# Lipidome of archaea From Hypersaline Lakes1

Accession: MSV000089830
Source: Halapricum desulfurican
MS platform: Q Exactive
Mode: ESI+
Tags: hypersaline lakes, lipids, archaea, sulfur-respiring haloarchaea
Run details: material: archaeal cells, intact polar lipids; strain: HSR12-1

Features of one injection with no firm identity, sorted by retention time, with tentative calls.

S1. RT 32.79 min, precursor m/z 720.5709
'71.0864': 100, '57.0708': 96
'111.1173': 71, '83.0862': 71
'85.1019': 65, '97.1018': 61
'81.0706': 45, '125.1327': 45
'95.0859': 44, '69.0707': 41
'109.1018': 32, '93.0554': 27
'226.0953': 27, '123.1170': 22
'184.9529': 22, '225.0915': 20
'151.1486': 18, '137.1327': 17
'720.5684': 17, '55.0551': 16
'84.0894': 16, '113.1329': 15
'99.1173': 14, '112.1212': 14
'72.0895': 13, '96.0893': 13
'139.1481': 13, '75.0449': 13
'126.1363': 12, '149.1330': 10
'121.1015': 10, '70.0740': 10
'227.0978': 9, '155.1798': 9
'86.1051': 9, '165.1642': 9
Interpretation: Low-mass fragments fit 165.1642 C12H21+, 155.1798 C11H23+, 151.1486 C11H19+, 149.1330 C11H17+, 137.1327 C10H17+, 125.1327 C9H17+, 123.1170 C9H15+, 121.1015 C9H13+, 113.1329 C8H17+, 111.1173 C8H15+, 109.1018 C8H13+, 99.1173 C7H15+, 97.1018 C7H13+, 95.0859 C7H11+, 93.0554 C3H9O3+, 85.1019 C6H13+, 83.0862 C6H11+, 81.0706 C6H9+, 75.0449 C3H7O2+.

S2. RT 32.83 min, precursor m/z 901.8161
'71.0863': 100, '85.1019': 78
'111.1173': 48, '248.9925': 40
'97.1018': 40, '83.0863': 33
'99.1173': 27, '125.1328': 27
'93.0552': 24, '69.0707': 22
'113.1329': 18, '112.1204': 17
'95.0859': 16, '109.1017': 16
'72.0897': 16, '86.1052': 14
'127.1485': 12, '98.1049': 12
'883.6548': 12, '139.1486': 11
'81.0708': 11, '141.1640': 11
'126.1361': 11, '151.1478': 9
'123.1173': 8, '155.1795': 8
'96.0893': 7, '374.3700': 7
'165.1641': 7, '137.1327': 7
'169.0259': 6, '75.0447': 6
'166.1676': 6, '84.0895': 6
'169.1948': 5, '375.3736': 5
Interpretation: Low-mass fragments fit 165.1641 C12H21+, 141.1640 C10H21+, 139.1486 C10H19+, 137.1327 C10H17+, 127.1485 C9H19+, 125.1328 C9H17+, 123.1173 C9H15+, 113.1329 C8H17+, 111.1173 C8H15+, 109.1017 C8H13+, 99.1173 C7H15+, 97.1018 C7H13+, 95.0859 C7H11+, 93.0552 C3H9O3+, 85.1019 C6H13+, 83.0863 C6H11+, 75.0447 C3H7O2+, 71.0863 C5H11+, 69.0707 C5H9+.

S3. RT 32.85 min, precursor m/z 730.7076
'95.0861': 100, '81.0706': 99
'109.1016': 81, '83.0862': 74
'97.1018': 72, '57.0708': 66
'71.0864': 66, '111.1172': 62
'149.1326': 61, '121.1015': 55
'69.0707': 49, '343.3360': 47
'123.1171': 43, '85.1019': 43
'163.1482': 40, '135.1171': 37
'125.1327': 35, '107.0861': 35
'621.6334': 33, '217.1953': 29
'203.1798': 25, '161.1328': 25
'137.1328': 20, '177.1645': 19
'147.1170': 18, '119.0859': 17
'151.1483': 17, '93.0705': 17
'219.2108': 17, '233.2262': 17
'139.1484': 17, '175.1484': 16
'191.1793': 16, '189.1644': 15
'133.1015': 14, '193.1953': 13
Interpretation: Ranked ion formulas (unconfirmed): C48H92NO3+ (73% of fragment height). If C48H92NO3+: fragments: 219.2108 C16H27+, 217.1953 C16H25+, 203.1798 C15H23+, 193.1953 C14H25+, 189.1644 C14H21+, 177.1645 C13H21+, 175.1484 C13H19+, 163.1482 C12H19+, 161.1328 C12H17+, 151.1483 C11H19+, 149.1326 C11H17+, 147.1170 C11H15+, 139.1484 C10H19+, 137.1328 C10H17+, 135.1171 C10H15+, 133.1015 C10H13+, 125.1327 C9H17+, 123.1171 C9H15+, 121.1015 C9H13+, 119.0859 C9H11+, 111.1172 C8H15+, 109.1016 C8H13+, 107.0861 C8H11+, 97.1018 C7H13+, 95.0861 C7H11+, 93.0705 C7H9+, 85.1019 C6H13+, 83.0862 C6H11+, 81.0706 C6H9+, 71.0864 C5H11+, 69.0707 C5H9+, 57.0708 C4H9+.

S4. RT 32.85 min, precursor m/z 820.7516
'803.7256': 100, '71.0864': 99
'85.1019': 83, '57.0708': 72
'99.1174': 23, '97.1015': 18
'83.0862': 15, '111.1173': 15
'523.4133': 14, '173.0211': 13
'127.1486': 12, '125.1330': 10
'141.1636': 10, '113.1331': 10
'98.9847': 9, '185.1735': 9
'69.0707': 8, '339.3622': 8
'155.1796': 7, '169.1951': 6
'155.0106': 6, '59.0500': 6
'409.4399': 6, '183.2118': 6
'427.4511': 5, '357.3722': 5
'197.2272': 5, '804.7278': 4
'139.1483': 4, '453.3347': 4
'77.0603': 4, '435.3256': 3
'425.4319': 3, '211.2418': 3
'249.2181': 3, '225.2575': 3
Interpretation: Low-mass fragments fit 127.1486 C9H19+, 125.1330 C9H17+, 113.1331 C8H17+, 111.1173 C8H15+, 99.1174 C7H15+, 97.1015 C7H13+, 85.1019 C6H13+, 83.0862 C6H11+, 71.0864 C5H11+, 69.0707 C5H9+.

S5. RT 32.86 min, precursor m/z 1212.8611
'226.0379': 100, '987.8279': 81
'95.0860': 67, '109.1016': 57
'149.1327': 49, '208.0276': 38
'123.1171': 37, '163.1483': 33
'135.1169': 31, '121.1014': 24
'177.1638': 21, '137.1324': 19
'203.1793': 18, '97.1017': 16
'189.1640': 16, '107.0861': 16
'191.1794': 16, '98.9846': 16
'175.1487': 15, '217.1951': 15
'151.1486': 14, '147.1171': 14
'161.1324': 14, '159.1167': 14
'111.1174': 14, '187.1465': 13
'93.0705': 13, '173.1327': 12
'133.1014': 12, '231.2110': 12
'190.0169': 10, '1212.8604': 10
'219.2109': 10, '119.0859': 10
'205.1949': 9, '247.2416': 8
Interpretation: Low-mass fragments fit 151.1486 C11H19+, 147.1171 C11H15+, 133.1014 C10H13+, 123.1171 C9H15+, 121.1014 C9H13+, 119.0859 C9H11+, 111.1174 C8H15+, 109.1016 C8H13+, 107.0861 C8H11+, 97.1017 C7H13+, 95.0860 C7H11+, 93.0705 C7H9+.

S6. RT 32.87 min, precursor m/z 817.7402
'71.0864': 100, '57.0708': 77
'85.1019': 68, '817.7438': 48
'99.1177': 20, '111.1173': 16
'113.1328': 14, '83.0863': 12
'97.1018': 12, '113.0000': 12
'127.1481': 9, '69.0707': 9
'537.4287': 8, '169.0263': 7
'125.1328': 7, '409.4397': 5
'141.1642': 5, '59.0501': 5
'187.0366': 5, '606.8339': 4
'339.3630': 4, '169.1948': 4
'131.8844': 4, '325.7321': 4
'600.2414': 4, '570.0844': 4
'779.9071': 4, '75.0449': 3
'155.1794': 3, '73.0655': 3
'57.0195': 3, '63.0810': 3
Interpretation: Low-mass fragments fit 141.1642 C10H21+, 125.1328 C9H17+, 113.1328 C8H17+, 111.1173 C8H15+, 99.1177 C7H15+, 97.1018 C7H13+, 85.1019 C6H13+, 83.0863 C6H11+.

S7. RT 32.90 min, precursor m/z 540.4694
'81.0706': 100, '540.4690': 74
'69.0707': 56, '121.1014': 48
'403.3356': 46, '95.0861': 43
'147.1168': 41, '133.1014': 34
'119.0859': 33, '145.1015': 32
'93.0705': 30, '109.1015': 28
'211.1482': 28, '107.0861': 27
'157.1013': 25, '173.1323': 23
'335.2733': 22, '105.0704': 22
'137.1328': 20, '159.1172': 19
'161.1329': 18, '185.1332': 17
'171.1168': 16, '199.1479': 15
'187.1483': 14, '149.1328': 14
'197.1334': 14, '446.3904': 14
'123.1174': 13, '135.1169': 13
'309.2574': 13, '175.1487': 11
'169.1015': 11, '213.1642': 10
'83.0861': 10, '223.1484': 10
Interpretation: Low-mass fragments fit 169.1015 C13H13+, 161.1329 C12H17+, 159.1172 C12H15+, 149.1328 C11H17+, 145.1015 C11H13+, 137.1328 C10H17+, 133.1014 C10H13+, 123.1174 C9H15+, 121.1014 C9H13+, 119.0859 C9H11+, 109.1015 C8H13+, 107.0861 C8H11+, 105.0704 C8H9+, 95.0861 C7H11+, 93.0705 C7H9+, 83.0861 C6H11+, 81.0706 C6H9+.

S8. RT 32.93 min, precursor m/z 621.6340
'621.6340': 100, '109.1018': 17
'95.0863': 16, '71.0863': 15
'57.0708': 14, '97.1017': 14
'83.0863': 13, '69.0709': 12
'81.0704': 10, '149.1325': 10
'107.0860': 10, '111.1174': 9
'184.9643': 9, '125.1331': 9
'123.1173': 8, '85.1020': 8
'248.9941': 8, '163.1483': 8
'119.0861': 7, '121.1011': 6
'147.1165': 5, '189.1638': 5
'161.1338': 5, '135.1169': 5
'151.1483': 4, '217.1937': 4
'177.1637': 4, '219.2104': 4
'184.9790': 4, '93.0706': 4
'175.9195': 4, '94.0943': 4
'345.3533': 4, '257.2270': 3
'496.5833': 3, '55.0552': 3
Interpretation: Low-mass fragments fit 125.1331 C9H17+, 123.1173 C9H15+, 119.0861 C9H11+, 111.1174 C8H15+, 109.1018 C8H13+, 107.0860 C8H11+, 97.1017 C7H13+, 95.0863 C7H11+, 93.0706 C7H9+, 85.1020 C6H13+, 83.0863 C6H11+, 81.0704 C6H9+, 71.0863 C5H11+. Ranked ion formulas (unconfirmed): C45H81+ (63% of fragment height).
